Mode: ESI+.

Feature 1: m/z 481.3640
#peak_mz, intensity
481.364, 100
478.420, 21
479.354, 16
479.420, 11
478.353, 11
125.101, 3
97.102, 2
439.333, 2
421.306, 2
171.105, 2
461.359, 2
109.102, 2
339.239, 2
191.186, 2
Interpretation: Low-mass fragments fit 97.102 C7H13+. No formula scored well. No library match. Retention 513 s.

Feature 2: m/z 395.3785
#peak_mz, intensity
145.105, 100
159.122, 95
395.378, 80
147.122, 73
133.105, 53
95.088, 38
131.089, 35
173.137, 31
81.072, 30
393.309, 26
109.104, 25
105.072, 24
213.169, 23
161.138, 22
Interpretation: No formula scored well. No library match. Retention 556 s.

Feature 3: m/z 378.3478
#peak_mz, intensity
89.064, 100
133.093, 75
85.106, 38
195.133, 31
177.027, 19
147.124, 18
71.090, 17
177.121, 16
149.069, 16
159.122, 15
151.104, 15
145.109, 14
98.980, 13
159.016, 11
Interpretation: Low-mass fragments fit 147.124 C5H15N4O+. No formula scored well. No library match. Retention 453 s.

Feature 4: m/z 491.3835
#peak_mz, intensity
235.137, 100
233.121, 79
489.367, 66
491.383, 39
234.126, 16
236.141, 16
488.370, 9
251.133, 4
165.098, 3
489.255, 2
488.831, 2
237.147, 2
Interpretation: Tentative formulas, best first: C29H51N2O4+ (87% of fragment height). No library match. Retention 551 s.

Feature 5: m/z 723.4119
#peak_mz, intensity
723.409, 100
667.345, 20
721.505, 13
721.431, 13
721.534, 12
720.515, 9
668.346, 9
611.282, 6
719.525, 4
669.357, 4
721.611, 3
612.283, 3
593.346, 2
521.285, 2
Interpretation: Ion formula probably C40H60NaO10+. Retention 561 s.

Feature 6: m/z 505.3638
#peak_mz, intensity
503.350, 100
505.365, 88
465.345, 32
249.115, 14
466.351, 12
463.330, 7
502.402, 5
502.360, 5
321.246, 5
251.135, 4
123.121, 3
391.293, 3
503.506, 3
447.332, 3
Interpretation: Tentative formulas, best first: C29H49N2O5+ (76% of fragment height). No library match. Retention 524 s.

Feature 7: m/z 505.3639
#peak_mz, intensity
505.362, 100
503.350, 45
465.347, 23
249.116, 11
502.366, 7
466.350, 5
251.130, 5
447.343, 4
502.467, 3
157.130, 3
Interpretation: Tentative formulas, best first: C29H49N2O5+ (77% of fragment height). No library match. Retention 522 s.

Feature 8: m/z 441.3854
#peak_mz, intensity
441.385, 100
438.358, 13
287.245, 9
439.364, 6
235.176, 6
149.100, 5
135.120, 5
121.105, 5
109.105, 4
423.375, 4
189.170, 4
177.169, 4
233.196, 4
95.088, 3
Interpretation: Neutral losses: H2O to 423.375. No formula scored well. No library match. Retention 534 s.

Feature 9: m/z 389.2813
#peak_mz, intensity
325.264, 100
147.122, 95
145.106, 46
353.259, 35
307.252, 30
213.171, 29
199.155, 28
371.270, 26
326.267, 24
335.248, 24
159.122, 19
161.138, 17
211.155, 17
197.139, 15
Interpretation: Neutral losses: H2O to 371.270, 2 H2O to 353.259, 3 H2O to 335.248, CH2O2 + H2O to 325.264. No formula scored well. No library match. Retention 344 s.

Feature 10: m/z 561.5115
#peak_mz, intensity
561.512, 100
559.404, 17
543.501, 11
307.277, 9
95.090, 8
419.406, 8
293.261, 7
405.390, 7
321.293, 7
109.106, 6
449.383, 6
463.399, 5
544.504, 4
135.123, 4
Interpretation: Neutral losses: H2O to 543.501. No formula scored well. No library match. Retention 409 s.

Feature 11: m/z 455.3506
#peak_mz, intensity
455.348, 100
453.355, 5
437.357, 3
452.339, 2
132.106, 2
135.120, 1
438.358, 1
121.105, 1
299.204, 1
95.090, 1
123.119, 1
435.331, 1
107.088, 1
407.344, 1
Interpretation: Neutral losses: CH4S to 407.344. No formula scored well. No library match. Retention 507 s.

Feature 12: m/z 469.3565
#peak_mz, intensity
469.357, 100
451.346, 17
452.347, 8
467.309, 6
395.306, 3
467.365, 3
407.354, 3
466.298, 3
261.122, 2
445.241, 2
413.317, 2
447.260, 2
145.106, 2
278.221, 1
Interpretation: Neutral losses: H2O to 451.346. No formula scored well. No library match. Retention 347 s.

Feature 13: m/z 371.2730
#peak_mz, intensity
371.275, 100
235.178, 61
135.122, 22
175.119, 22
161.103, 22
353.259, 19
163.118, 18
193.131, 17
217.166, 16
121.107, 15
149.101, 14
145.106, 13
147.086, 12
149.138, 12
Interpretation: Neutral losses: H2O to 353.259. Low-mass fragments fit 149.138 C5H17N4O+. No formula scored well. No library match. Retention 385 s.

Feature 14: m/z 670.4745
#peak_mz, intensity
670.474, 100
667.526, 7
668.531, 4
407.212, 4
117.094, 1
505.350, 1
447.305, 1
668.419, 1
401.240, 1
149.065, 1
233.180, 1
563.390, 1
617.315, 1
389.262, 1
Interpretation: Ion formula probably C35H70NNaO7P+. Another ion of the same compound would help confirm this. Retention 528 s.

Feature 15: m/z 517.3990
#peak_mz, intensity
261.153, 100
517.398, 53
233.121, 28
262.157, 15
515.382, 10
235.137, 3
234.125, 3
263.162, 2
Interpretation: Tentative formulas, best first: C31H53N2O4+ (88% of fragment height). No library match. Retention 559 s.

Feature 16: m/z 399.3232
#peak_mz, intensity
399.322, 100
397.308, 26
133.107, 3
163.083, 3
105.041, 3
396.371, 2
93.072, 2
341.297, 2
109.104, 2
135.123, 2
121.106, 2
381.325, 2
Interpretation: Tentative formulas, best first: C22H43N2O4+ (49% of fragment height). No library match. Retention 489 s.

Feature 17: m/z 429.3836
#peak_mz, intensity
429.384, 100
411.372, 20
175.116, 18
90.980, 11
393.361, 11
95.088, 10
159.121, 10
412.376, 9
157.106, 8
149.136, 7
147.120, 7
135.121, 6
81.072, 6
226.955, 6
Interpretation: Neutral losses: H2O to 411.372, 2 H2O to 393.361. No formula scored well. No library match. Retention 565 s.

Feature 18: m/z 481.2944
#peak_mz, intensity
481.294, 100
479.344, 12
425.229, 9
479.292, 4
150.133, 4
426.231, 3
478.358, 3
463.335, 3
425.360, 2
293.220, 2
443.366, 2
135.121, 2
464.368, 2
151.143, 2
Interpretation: Neutral losses: C4H8 to 425.229. No formula scored well. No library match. Retention 492 s.

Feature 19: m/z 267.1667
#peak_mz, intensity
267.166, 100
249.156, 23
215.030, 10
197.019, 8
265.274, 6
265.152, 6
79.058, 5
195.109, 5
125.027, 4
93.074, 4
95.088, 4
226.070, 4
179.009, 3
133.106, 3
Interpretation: Neutral losses: H2O to 249.156. Low-mass fragments fit 95.088 C7H11+. No formula scored well. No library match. Retention 371 s.

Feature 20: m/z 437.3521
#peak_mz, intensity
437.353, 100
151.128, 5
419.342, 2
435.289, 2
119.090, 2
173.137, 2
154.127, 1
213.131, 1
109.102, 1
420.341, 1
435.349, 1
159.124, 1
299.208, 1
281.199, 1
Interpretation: Neutral losses: H2O to 419.342. Low-mass fragments fit 109.102 C8H13+. No formula scored well. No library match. Retention 532 s.

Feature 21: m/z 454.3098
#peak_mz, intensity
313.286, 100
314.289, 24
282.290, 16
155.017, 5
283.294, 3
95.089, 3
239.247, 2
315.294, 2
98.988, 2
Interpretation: Tentative formulas, best first: C24H44N3O3S+ (78% of fragment height). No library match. Retention 385 s.

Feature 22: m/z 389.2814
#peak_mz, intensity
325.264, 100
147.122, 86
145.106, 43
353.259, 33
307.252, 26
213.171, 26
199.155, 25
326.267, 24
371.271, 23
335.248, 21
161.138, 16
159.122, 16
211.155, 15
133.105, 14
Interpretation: Neutral losses: H2O to 371.271, 2 H2O to 353.259, 3 H2O to 335.248, CH2O2 + H2O to 325.264. No formula scored well. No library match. Retention 343 s.

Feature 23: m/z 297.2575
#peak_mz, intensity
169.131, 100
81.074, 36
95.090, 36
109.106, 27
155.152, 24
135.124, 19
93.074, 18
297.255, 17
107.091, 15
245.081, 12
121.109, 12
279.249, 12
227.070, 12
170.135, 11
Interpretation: Neutral losses: H2O to 279.249. No formula scored well. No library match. Retention 420 s.

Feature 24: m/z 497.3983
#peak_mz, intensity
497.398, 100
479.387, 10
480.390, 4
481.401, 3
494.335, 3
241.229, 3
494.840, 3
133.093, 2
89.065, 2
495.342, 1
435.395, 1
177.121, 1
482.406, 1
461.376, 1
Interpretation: Neutral losses: H2O to 479.387. Tentative formulas, best first: C28H53N2O5+ (50% of fragment height). If right, neutral C28H52N2O5, [M+H]+. If C28H53N2O5+: peaks explained: 479.387 C28H51N2O4+, 461.376 C28H49N2O3+, 435.395 C27H51N2O2+, 241.229 C14H29N2O+. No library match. Retention 428 s.

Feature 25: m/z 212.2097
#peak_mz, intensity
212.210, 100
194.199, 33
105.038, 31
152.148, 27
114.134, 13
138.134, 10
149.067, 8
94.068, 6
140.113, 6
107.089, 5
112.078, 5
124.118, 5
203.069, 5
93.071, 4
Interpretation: Neutral losses: H2O to 194.199. No formula scored well. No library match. Retention 399 s.

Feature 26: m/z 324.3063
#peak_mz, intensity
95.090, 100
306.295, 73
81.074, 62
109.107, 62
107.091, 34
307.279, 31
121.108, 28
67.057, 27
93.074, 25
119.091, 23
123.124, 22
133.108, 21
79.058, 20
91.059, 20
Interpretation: Neutral losses: NH3 to 307.279, H2O to 306.295. No formula scored well. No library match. Retention 431 s.

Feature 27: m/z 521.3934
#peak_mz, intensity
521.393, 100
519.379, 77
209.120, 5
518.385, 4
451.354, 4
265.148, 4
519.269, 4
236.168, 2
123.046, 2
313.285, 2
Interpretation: Tentative formulas, best first: C30H53N2O5+ (83% of fragment height). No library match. Retention 549 s.

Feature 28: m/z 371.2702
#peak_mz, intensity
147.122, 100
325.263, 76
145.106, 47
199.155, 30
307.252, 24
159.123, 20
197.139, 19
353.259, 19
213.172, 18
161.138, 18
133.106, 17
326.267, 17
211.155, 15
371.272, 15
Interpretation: Neutral losses: H2O to 353.259, CH2O2 to 325.263, CH2O2 + H2O to 307.252. No formula scored well. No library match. Retention 343 s.

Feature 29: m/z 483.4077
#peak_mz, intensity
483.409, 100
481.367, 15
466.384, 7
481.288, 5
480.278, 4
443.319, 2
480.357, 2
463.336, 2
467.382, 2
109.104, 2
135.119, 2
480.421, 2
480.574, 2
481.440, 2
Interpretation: Neutral losses: NH3 to 466.384. Low-mass fragments fit 135.119 C10H15+. No formula scored well. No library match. Retention 498 s.

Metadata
Organism or sample type: Homo sapiens
Mass spectrometer: impact
Method: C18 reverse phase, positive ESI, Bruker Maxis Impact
Extract: methanol-water (1:1)
Material: feces
Clinical group: type 1 diabetes
Project: SEED Grants - - Fecal
Accession: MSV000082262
